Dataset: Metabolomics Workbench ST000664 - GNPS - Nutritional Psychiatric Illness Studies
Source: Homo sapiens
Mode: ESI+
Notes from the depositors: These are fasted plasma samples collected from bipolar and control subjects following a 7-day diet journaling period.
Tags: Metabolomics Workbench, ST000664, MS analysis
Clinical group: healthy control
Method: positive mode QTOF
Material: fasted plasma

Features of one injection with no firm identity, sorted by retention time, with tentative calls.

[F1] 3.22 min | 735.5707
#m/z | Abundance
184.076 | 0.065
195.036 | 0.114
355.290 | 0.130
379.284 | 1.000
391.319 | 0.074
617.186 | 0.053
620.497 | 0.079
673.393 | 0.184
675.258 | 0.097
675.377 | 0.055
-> Ion formula C42H80NaO8+; adduct and structure open. This scan alone may not settle the call.

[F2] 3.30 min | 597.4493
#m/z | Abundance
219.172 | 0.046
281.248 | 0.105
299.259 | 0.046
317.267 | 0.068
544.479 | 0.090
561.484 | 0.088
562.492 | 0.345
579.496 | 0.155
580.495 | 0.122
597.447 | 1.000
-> Tentative composition C36H62NaO5+. Another ion of the same compound would help confirm this.

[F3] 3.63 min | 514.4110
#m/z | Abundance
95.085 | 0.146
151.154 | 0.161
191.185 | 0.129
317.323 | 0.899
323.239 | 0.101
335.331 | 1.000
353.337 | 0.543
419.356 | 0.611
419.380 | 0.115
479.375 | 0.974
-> Losses from the precursor: H2O + NH3 to 479.375. Low-mass fragments fit 95.085 C7H11+.

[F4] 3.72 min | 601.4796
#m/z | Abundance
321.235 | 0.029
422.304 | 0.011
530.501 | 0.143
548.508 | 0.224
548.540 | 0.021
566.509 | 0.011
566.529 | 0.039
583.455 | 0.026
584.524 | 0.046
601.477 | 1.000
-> Tentative composition C36H66NaO5+. Another ion of the same compound would help confirm this.

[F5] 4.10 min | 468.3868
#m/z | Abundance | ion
133.086 | 0.120 | 
177.087 | 0.159 | 
283.175 | 1.000 | C12H27O7+
415.347 | 0.171 | 
433.365 | 0.166 | 
433.386 | 0.166 | 
451.328 | 0.127 | 
451.366 | 0.525 | C24H51O7+ (NH3 lost)
451.383 | 0.152 | 
468.387 | 0.734 | C24H54NO7+ precursor
-> Tentative composition C24H54NO7+.
Chance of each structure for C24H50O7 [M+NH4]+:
  Hexaethylene glycol monododecyl ether, CCCCCCCCCCCCOCCOCCOCCOCCOCCOCCO (0.39)
  not listed (0.61)

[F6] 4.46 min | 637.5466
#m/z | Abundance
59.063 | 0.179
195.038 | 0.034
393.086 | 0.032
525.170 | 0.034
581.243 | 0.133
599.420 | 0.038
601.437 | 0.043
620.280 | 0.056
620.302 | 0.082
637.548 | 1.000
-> Tentative composition C38H73N2O5+. Another ion of the same compound would help confirm this.

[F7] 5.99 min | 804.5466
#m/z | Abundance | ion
146.982 | 0.011 | C2H5NaO4P+
184.073 | 0.022 | 
599.501 | 0.023 | 
621.482 | 0.126 | 
745.473 | 0.154 | C41H71NaO8P+ (C3H9N lost)
746.557 | 0.021 | 
804.548 | 1.000 | C44H80NNaO8P+ precursor
-> Ion C44H80NNaO8P+, likely [M+Na]+ of C44H80NO8P; structure open. Class: Glycerophospholipids.

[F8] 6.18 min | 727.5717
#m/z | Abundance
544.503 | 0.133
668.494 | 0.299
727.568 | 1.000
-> Ion formula C39H81N2NaO6P+; adduct and structure open.

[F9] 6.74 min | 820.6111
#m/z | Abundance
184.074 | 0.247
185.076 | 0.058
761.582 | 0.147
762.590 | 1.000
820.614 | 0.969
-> Tentative composition C48H85NO7P+. The selected precursor is its M+2 isotope peak.

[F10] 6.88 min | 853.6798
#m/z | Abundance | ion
184.073 | 0.119 | C5H15NO4P+
794.607 | 0.073 | C46H85NO7P+ (C3H9N lost)
795.607 | 1.000 | C45H84N2O7P+ (C4H10 lost)
-> Tentative composition C49H94N2O7P+.

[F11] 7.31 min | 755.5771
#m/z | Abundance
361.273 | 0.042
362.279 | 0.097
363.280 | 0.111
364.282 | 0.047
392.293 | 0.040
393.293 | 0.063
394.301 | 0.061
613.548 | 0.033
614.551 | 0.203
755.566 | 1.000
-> Formula candidates: C42H79N2O9+ 0.12.

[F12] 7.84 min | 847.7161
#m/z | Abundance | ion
184.074 | 0.157 | C5H15NO4P+
788.666 | 0.151 | 
789.665 | 1.000 | 
-> Tentative composition C48H100N2O7P+.

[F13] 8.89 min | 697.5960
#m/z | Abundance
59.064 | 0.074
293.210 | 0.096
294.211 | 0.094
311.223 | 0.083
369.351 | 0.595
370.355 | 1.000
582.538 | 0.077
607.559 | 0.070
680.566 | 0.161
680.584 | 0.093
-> Ion formula C42H81O7+; adduct and structure open. Another ion of the same compound would help confirm this.

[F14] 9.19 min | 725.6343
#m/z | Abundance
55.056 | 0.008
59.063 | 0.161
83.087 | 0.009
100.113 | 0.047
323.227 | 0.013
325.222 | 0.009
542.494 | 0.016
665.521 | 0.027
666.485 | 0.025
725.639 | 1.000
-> Low-mass fragments fit 100.113 C6H14N+, 83.087 C6H11+.

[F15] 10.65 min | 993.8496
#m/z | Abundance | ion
59.063 | 0.034 | 
116.109 | 0.017 | 
672.563 | 0.017 | 
908.771 | 0.339 | C58H102NO6+ (C5H11N lost)
934.722 | 0.017 | 
949.763 | 0.017 | 
976.783 | 0.037 | 
976.847 | 0.015 | 
990.640 | 0.015 | 
993.858 | 1.000 | C63H113N2O6+ precursor
-> Tentative composition C63H113N2O6+. Another ion of the same compound would help confirm this.
